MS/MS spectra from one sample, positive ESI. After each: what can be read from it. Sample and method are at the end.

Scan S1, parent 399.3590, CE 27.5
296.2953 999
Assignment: Likely pendecamaine, CCCCCCCCCCCCCCCC(=O)NCCC[N+](C)(C)CC(=O)[O-] or a close isomer (C23H46N2O3, [M+H]+). (p = 0.80) The spectrum may be mixed. Retention 3.1 min.
Possible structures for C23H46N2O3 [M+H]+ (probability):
  pendecamaine, CCCCCCCCCCCCCCCC(=O)NCCC[N+](C)(C)CC(=O)[O-]: 80%
  other: 20%
Annotated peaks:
  296.2953 C19H38NO+

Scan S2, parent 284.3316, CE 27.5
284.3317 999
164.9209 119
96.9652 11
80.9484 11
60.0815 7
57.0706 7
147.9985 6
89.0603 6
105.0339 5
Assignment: Best ion formula, uncertain: C19H42N+. This spectrum alone may not be enough to confirm it. Retention 3.2 min.

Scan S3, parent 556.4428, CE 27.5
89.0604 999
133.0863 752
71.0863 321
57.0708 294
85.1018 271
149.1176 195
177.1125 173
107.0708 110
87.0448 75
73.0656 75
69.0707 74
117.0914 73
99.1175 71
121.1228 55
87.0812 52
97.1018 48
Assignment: Likely Octaethylene glycol monododecyl ether, CCCCCCCCCCCCOCCOCCOCCOCCOCCOCCOCCOCCO or a close isomer (C28H58O9, [M+NH4]+). (p = 0.73). Retention 3.0 min.
Possible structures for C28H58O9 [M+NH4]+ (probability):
  Octaethylene glycol monododecyl ether, CCCCCCCCCCCCOCCOCCOCCOCCOCCOCCOCCOCCO: 73%
  other: 27%
Annotated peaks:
  177.1125 C8H17O4+
  149.1176 C7H17O3+
  133.0863 C6H13O3+
  117.0914 C6H13O2+
  107.0708 C4H11O3+
  99.1175 C7H15+
  97.1018 C7H13+
  89.0604 C4H9O2+
  87.0812 C5H11O+
  87.0448 C4H7O2+
  85.1018 C6H13+
  73.0656 C4H9O+
  71.0863 C5H11+
  69.0707 C5H9+
  57.0708 C4H9+

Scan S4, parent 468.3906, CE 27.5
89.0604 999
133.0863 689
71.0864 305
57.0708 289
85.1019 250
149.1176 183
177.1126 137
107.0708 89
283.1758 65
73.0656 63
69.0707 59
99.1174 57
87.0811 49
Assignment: [M+NH4]+ of C24H50O7; a weak lead is Hexaethylene glycol monododecyl ether, CCCCCCCCCCCCOCCOCCOCCOCCOCCOCCO or something close to it. (p = 0.56). Retention 3.1 min.
Possible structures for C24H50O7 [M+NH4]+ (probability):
  Hexaethylene glycol monododecyl ether, CCCCCCCCCCCCOCCOCCOCCOCCOCCOCCO: 56%
  other: 44%
Annotated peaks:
  283.1758 C12H27O7+
  149.1176 C7H17O3+
  107.0708 C4H11O3+
  99.1174 C7H15+
  87.0811 C5H11O+
  85.1019 C6H13+
  73.0656 C4H9O+
  71.0864 C5H11+
  69.0707 C5H9+
  57.0708 C4H9+

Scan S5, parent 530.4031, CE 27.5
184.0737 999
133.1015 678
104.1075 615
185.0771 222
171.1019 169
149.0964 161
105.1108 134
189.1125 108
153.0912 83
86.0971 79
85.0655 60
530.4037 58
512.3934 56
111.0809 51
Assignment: By mass alone: 171.1019 C9H15O3+, 149.0964 C10H13O+, 133.1015 C10H13+, 111.0809 C7H11O+, 104.1075 C5H14NO+, 86.0971 C5H12N+, 85.0655 C5H9O+. Commonly read as 104.1075 (choline), though other structures fit. Formula candidates: C27H57NNaO7+, score 0.25. The spectrum may be mixed. Retention 3.2 min.

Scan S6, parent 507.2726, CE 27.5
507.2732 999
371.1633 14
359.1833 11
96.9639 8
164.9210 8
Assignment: Composition C29H40NaO6+; not identified further. This ion alone may not settle the call. Retention 3.1 min.

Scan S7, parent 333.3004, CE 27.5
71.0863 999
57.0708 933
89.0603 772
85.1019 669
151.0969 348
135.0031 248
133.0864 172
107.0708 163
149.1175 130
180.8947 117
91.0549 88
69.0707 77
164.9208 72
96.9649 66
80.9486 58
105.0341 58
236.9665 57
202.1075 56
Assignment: [M+H]+ of C19H40O4; a weak lead is 2-[2-(2-tridecoxyethoxy)ethoxy]ethanol, CCCCCCCCCCCCCOCCOCCOCCO or something close to it. Class: Organooxygen compounds. (p = 0.51). Retention 3.1 min.
Possible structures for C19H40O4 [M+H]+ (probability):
  2-[2-(2-tridecoxyethoxy)ethoxy]ethanol, CCCCCCCCCCCCCOCCOCCOCCO: 38%
  2-[2-[2-(11-methyldodecoxy)ethoxy]ethoxy]ethanol, CC(C)CCCCCCCCCCOCCOCCOCCO: 4%
  other: 58%
Annotated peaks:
  151.0969 C6H15O4+
  149.1175 C7H17O3+
  107.0708 C4H11O3+
  91.0549 C7H7+
  85.1019 C6H13+
  71.0863 C5H11+
  69.0707 C5H9+
  57.0708 C4H9+

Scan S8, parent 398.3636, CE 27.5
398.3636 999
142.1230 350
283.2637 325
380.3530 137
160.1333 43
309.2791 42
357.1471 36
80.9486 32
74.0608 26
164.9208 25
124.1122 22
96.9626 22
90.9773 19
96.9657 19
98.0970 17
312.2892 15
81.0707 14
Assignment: Ion C24H48NO3+, likely [M+H]+ of C24H47NO3; structure open. (p = 0.84). Retention 3.2 min.
Annotated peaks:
  398.3636 precursor
  380.3530 C24H46NO2+ loss of H2O
  283.2637 C18H35O2+
  160.1333 C8H18NO2+
  142.1230 C8H16NO+
  124.1122 C8H14N+
  98.0970 C6H12N+
  81.0707 C6H9+
  74.0608 C3H8NO+

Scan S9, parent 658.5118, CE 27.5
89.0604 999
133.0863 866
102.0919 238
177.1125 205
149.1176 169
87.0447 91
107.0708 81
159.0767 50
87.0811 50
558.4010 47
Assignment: Best ion formula, uncertain: C33H72NO11+. Class: Organooxygen compounds. (p = 0.79). Retention 3.0 min.
Annotated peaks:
  177.1125 C8H17O4+
  149.1176 C7H17O3+
  133.0863 C6H13O3+
  107.0708 C4H11O3+
  89.0604 C4H9O2+
  87.0811 C5H11O+
  87.0447 C4H7O2+

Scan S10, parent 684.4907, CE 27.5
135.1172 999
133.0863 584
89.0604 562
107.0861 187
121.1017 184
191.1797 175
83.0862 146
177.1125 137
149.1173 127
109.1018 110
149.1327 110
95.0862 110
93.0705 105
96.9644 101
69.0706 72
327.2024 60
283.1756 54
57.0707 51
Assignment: Ion C34H70NO12+, likely [M+NH4]+ of C34H66O12; structure open. (p = 0.70). Retention 3.0 min.
Possible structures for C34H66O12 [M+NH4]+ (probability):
  CC(C)CC(C)(C#CC(C)(CC(C)C)OCCOCCOCCOCCOCCO)OCCOCCOCCOCCOCCO: 35%
  other: 65%
Annotated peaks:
  327.2024 C14H31O8+
  283.1756 C12H27O7+
  191.1797 C14H23+
  177.1125 C8H17O4+
  149.1327 C11H17+
  149.1173 C7H17O3+
  135.1172 C10H15+
  133.0863 C6H13O3+
  121.1017 C9H13+
  109.1018 C8H13+
  107.0861 C8H11+
  95.0862 C7H11+
  93.0705 C7H9+
  89.0604 C4H9O2+
  83.0862 C6H11+
  69.0706 C5H9+
  57.0707 C4H9+

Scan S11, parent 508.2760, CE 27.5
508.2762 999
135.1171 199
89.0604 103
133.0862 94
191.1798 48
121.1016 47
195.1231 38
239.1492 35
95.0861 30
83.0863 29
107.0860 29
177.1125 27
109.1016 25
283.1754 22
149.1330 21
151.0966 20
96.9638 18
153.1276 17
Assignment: Best ion formula, uncertain: C23H42NO11+. This spectrum alone may not be enough to confirm it. (p = 0.78) The spectrum may be mixed. Retention 3.2 min.
Annotated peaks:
  508.2762 precursor
  283.1754 C12H27O7+
  239.1492 C10H23O6+
  195.1231 C8H19O5+
  191.1798 C14H23+
  177.1125 C8H17O4+
  153.1276 C10H17O+
  151.0966 C6H15O4+
  149.1330 C11H17+
  135.1171 C10H15+
  133.0862 C6H13O3+
  121.1016 C9H13+
  109.1016 C8H13+
  107.0860 C8H11+
  95.0861 C7H11+
  89.0604 C4H9O2+
  83.0863 C6H11+

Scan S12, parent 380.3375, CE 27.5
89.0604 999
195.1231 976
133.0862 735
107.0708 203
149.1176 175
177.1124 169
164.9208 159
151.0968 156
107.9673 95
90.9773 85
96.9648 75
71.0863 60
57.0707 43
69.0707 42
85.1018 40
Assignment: Likely 3,6,9,12-Tetraoxatetracosan-1-ol, CCCCCCCCCCCCOCCOCCOCCOCCO or a close isomer (C20H42O5, [M+NH4]+). Class: Organooxygen compounds. (p = 0.82). Retention 2.9 min.
Possible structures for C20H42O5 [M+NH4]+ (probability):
  3,6,9,12-Tetraoxatetracosan-1-ol, CCCCCCCCCCCCOCCOCCOCCOCCO: 34%
  2-[2-[2-(2-dodecan-2-yloxyethoxy)ethoxy]ethoxy]ethanol, CCCCCCCCCCC(C)OCCOCCOCCOCCO: 9%
  2-[2-[2-(2-dodecan-3-yloxyethoxy)ethoxy]ethoxy]ethanol, CCCCCCCCCC(CC)OCCOCCOCCOCCO: 6%
  other: 51%
Annotated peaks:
  195.1231 C8H19O5+
  151.0968 C6H15O4+
  149.1176 C7H17O3+
  107.0708 C4H11O3+
  85.1018 C6H13+
  71.0863 C5H11+
  69.0707 C5H9+
  57.0707 C4H9+

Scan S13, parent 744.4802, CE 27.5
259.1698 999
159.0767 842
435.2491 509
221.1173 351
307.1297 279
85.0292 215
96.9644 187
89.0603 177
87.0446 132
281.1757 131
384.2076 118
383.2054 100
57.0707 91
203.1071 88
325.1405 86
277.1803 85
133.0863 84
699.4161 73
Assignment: By mass alone: 159.0767 C6H11N2O3+, 133.0863 C6H13O3+, 89.0603 C4H9O2+, 87.0446 C4H7O2+, 85.0292 C4H5O2+. Commonly read as 89.0603 (polyethylene glycol unit), though other structures fit. Formula candidates: C41H66N3O9+, score 0.26. Retention 3.0 min.

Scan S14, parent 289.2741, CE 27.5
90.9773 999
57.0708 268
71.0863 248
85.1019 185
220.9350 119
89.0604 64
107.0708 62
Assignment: Ion C17H37O3+, likely [M+H]+ of C17H36O3; structure open. Some main peaks are unassigned, so the spectrum may be mixed. The spectrum may be mixed. Retention 3.2 min.

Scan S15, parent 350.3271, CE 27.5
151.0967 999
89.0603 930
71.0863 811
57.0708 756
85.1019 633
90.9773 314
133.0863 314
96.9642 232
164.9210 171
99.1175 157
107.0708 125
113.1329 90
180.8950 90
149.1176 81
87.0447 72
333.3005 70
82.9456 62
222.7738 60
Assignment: Ion C19H44NO4+, likely [M+NH4]+ of C19H40O4; structure open. Class: Organooxygen compounds. (p = 0.89). Retention 3.0 min.
Possible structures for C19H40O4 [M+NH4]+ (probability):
  2-[2-(2-tridecoxyethoxy)ethoxy]ethanol, CCCCCCCCCCCCCOCCOCCOCCO: 49%
  2-[2-(2-tridecan-2-yloxyethoxy)ethoxy]ethanol, CCCCCCCCCCCC(C)OCCOCCOCCO: 5%
  other: 46%
Annotated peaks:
  333.3005 C19H41O4+ loss of NH3
  151.0967 C6H15O4+
  149.1176 C7H17O3+
  113.1329 C8H17+
  107.0708 C4H11O3+
  99.1175 C7H15+
  87.0447 C4H7O2+
  85.1019 C6H13+
  71.0863 C5H11+
  57.0708 C4H9+

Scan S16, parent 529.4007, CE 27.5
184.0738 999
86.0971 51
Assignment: By mass alone: 86.0971 C5H12N+. Formula candidates: C32H53N2O4+, score 0.80. Retention 3.0 min.

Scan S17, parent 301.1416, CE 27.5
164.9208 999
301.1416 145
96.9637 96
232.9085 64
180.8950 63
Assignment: Composition C16H22NaO4+; not identified further. This ion alone may not settle the call. Some main peaks are unassigned, so the spectrum may be mixed. Retention 3.1 min.

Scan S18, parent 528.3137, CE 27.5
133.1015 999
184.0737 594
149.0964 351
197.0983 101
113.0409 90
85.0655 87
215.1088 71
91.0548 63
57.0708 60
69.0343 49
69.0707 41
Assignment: By mass alone: 149.0964 C10H13O+, 133.1015 C10H13+, 91.0548 C7H7+, 85.0655 C5H9O+. Retention 3.1 min.

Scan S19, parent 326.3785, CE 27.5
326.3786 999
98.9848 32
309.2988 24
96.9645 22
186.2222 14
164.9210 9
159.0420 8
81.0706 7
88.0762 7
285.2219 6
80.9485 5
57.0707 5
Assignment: Best ion formula, uncertain: C22H48N+. Retention 3.0 min.

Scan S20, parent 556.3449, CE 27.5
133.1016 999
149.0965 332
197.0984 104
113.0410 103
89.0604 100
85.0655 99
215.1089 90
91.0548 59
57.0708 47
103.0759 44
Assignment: By mass alone: 149.0965 C10H13O+, 133.1016 C10H13+, 91.0548 C7H7+, 89.0604 C4H9O2+, 85.0655 C5H9O+. Retention 3.1 min.

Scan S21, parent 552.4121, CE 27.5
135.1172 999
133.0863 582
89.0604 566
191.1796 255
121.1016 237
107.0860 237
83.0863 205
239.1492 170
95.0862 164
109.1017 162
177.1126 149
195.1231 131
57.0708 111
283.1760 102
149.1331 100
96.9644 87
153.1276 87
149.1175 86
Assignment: Best ion formula, uncertain: C28H58NO9+. (p = 0.64). Retention 3.0 min.
Annotated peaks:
  283.1760 C12H27O7+
  239.1492 C10H23O6+
  195.1231 C8H19O5+
  191.1796 C14H23+
  177.1126 C8H17O4+
  153.1276 C10H17O+
  149.1331 C11H17+
  149.1175 C7H17O3+
  135.1172 C10H15+
  133.0863 C6H13O3+
  121.1016 C9H13+
  109.1017 C8H13+
  107.0860 C8H11+
  95.0862 C7H11+
  89.0604 C4H9O2+
  83.0863 C6H11+
  57.0708 C4H9+

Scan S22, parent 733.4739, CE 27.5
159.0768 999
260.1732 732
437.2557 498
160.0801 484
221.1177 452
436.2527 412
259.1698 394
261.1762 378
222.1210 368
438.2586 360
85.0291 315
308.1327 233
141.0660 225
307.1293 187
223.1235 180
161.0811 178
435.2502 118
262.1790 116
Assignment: By mass alone: 159.0768 C6H11N2O3+, 141.0660 C6H9N2O2+, 85.0291 C4H5O2+. Retention 3.0 min.

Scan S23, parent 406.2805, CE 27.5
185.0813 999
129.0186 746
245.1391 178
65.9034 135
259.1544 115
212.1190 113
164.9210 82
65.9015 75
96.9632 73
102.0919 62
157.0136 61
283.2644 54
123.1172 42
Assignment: [M+NH4]+ of C20H36O7; a weak lead is CCCCCCOC(=O)C(O)(CC(=O)OCCCC)CC(=O)OCCCC or something close to it. Class: Carboxylic acids and derivatives. (p = 0.52). Retention 2.9 min.
Possible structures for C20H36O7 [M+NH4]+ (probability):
  CCCCCCOC(=O)C(O)(CC(=O)OCCCC)CC(=O)OCCCC: 41%
  CCCCCCOC(=O)CC(O)(CC(=O)OCCCC)C(=O)OCCCC (in silico): 7%
  other: 52%
Annotated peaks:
  283.2644 C18H35O2+
  259.1544 C13H23O5+
  245.1391 C12H21O5+
  185.0813 C9H13O4+
  157.0136 C6H5O5+
  129.0186 C5H5O4+
  123.1172 C9H15+

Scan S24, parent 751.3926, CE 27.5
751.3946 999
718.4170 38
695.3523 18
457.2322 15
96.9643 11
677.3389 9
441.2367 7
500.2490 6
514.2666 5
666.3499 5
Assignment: Best ion formula, uncertain: C40H60KN2O9+. This ion alone may not settle the call. Retention 2.9 min.

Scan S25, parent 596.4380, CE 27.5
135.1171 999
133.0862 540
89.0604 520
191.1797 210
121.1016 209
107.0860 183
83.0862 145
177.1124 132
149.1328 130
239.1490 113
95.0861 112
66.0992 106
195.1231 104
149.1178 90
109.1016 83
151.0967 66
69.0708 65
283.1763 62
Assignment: Best ion formula, uncertain: C30H62NO10+. (p = 0.52). Retention 3.0 min.
Annotated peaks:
  283.1763 C12H27O7+
  239.1490 C10H23O6+
  195.1231 C8H19O5+
  191.1797 C14H23+
  177.1124 C8H17O4+
  151.0967 C6H15O4+
  149.1328 C11H17+
  149.1178 C7H17O3+
  135.1171 C10H15+
  133.0862 C6H13O3+
  121.1016 C9H13+
  109.1016 C8H13+
  107.0860 C8H11+
  95.0861 C7H11+
  89.0604 C4H9O2+
  83.0862 C6H11+
  69.0708 C5H9+

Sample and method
Organism or sample type: Homo sapiens
MS platform: Thermo Q Exactive Orbitrap
Sample metadata: material: adipose tissue; clinical group: healthy; extract: acetonitrile phase (polar lipids); sample source: Abdominal WAT; chromatography: Reversed phase; Thermo Accucore C18 (150 x 2.1mm,2.6um); extraction phase: ACN
Title: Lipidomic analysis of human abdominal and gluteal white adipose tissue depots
